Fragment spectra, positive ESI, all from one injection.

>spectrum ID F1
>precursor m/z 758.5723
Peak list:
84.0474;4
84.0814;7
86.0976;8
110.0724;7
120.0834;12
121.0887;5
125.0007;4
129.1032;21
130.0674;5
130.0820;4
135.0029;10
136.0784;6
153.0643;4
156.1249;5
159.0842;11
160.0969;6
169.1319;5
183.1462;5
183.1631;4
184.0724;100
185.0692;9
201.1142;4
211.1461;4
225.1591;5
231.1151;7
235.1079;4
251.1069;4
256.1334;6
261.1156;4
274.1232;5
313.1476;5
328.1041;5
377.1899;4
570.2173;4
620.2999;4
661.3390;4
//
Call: Small ions: 129.1032 C6H13N2O+, 84.0814 C5H10N+. No formula scored well. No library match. tR 336 s.

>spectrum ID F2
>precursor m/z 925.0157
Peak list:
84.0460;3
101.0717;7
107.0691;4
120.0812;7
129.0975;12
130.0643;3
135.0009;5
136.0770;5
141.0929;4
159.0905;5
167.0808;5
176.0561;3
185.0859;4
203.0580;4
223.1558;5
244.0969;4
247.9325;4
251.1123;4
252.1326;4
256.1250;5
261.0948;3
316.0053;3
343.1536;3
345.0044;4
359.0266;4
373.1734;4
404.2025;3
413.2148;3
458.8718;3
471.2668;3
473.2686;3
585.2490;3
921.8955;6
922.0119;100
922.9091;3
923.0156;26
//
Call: Small ions: 120.0812 C8H10N+, 101.0717 C4H9N2O+. No formula scored well. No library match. tR 338 s.

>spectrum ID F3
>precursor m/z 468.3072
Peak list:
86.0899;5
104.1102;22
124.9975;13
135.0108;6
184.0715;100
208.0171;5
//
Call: Composition C22H47NO7P+; not identified further. This scan alone may not settle the call. tR 361 s.

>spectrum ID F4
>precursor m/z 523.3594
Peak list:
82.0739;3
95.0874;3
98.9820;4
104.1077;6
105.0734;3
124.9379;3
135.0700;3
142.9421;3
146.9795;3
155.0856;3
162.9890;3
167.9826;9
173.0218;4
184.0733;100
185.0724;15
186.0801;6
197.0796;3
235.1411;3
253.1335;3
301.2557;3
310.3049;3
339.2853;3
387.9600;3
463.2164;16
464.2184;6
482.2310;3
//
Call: Best ion formula, uncertain: C26H53NO7P+. What was isolated is the M+1 isotope of that ion. tR 401 s.

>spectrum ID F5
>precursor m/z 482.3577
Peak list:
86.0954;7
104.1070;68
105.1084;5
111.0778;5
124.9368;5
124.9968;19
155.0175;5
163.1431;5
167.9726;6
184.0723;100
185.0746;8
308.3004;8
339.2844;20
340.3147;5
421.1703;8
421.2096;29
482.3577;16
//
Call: Best ion formula, uncertain: C24H53NO6P+. Another ion of the same compound would help confirm this. tR 404 s.

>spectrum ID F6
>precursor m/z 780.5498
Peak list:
146.9820;23 C2H5NaO4P+
184.0727;100
185.0770;3
575.5072;3
597.4831;12
721.4731;7
780.5425;5
//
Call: Best ion formula, uncertain: C42H80NNaO8P+. Likely class: Glycerophospholipids. tR 432 s.

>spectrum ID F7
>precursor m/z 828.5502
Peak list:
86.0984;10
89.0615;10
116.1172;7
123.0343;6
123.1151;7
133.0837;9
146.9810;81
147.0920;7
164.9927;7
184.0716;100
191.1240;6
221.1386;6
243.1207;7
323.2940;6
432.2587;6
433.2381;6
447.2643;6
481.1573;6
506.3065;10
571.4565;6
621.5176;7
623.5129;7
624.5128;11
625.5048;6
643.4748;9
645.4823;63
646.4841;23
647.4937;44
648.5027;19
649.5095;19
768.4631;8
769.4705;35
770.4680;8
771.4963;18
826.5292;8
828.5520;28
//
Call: Best ion formula, uncertain: C48H79NO8P+. tR 527 s.

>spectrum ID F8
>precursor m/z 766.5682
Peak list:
81.0709;3
89.0633;2
91.0560;3
103.0787;3
109.0987;3
117.0904;3
131.0566;2
133.0908;7
135.0092;3
136.0839;3
146.9794;10
147.1023;4 C7H15O3+
148.9825;2
184.0732;100
185.0770;14
186.0734;8
203.1736;4
204.1839;2
329.1983;2
330.2805;5 C22H36NO+
337.2722;3
341.3011;11
361.2533;3
435.1932;2
575.5013;5
576.5237;2
586.5307;2
597.4931;3
598.4946;3
623.4932;4
627.5327;19
628.4932;3
628.5359;5
721.4955;4
722.4874;3
758.5841;5
//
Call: Best ion formula, uncertain: C44H81NO7P+. This scan alone may not settle the call. tR 537 s.

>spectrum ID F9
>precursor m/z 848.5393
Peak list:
86.0832;7
86.1001;7
89.0614;5
103.0762;12 C5H11O2+
135.1179;6 C10H15+
145.0899;7
146.9839;47 C4H4O4P+
147.1096;6
149.1177;7 C7H17O3+
149.1388;7
164.9900;7
184.0751;27
191.1313;8
201.1566;5
214.1167;6
265.1408;5 C13H22NaO4+
279.1762;6 C20H23O+
289.1746;6
293.9719;5
378.1925;6 C20H28NO6+
392.2503;6
419.2910;7 C20H45NaO5P+
509.2214;5
575.5073;13
597.4775;27
598.4985;10
599.4910;5 C35H67O7+
721.4820;43
722.4626;14
722.4852;18
723.4720;13
780.5519;100
781.5581;38
782.5753;16
783.5826;7
848.5461;6 precursor
//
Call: Best ion formula, uncertain: C45H80NNaO10P+. Another ion of the same compound would help confirm this. tR 545 s.

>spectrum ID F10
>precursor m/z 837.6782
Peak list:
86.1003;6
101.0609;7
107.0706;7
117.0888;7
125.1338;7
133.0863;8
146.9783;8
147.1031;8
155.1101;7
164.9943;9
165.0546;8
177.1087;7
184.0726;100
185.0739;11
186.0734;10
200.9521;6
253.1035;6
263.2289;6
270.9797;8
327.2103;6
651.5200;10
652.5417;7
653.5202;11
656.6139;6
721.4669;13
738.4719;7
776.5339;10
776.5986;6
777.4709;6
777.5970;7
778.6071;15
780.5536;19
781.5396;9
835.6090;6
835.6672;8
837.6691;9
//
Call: Best ion formula, uncertain: C47H95N2NaO6P+. tR 554 s.

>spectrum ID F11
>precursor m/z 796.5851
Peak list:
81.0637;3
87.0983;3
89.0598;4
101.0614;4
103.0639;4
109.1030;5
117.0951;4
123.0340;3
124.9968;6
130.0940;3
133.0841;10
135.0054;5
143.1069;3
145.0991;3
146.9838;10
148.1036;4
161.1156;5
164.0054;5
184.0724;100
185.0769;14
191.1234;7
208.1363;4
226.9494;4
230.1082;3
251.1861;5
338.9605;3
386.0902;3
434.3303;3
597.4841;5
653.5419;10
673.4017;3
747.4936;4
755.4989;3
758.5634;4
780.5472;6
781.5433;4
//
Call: Best ion formula, uncertain: C45H83NO8P+. tR 554 s.

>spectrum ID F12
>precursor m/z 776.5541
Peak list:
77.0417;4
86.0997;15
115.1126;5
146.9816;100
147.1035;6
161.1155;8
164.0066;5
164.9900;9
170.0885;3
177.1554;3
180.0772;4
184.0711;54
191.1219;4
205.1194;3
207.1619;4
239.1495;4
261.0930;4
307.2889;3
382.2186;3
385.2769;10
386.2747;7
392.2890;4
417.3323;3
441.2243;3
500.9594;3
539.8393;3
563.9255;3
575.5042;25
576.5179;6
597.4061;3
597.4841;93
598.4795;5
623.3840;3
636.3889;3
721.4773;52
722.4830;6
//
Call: Best ion formula, uncertain: C45H79NO7P+. This scan alone may not settle the call. tR 562 s.

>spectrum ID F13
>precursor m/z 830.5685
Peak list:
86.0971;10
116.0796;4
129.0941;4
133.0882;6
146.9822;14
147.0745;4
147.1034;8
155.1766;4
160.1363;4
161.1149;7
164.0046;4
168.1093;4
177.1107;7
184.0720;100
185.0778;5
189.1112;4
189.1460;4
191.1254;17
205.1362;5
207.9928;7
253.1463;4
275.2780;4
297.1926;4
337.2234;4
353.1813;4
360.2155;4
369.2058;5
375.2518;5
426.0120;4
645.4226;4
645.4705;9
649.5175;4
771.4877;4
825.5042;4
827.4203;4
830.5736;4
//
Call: Best ion formula, uncertain: C48H81NO8P+. tR 580 s.

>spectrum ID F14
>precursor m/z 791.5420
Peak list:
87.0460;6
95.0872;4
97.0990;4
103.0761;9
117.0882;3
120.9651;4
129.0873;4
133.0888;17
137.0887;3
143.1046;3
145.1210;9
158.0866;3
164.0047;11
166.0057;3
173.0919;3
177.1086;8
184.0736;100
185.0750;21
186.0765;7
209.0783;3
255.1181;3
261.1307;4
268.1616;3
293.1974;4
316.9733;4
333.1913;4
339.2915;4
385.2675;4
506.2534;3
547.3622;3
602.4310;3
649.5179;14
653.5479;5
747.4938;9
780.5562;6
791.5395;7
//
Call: Best ion formula, uncertain: C45H77NO8P+. What was isolated is the M+1 isotope of that ion. tR 589 s.

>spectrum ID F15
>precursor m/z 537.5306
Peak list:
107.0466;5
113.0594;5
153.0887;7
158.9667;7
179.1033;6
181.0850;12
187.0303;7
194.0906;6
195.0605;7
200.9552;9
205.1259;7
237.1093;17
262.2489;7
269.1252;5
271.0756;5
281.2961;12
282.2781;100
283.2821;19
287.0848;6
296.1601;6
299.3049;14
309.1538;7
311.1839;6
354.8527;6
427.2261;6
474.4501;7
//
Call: Composition C34H69N2O2+; not identified further. This scan alone may not settle the call. tR 633 s.

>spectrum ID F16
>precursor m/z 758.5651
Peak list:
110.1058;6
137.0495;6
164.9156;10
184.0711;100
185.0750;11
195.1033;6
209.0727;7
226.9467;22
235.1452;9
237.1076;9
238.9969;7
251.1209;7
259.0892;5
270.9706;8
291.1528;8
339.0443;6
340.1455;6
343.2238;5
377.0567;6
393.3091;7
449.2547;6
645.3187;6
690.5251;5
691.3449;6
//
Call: Composition C42H81NO8P+; not identified further. tR 708 s.

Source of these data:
Organism or sample type: Mus musculus
Acquired on: maXis 4G
Preparation in this study: Samples extracted with methanol-water (7:3) with sulfadimethoxine internal standard; reverse phase C18 LC-MS on a maXis qTOF, positive electrospray.
Sample metadata: extract: methanol-water (7:3); material: esophagus; treatment: glycocholic acid gavage
Study: Bile acids gavage experiment
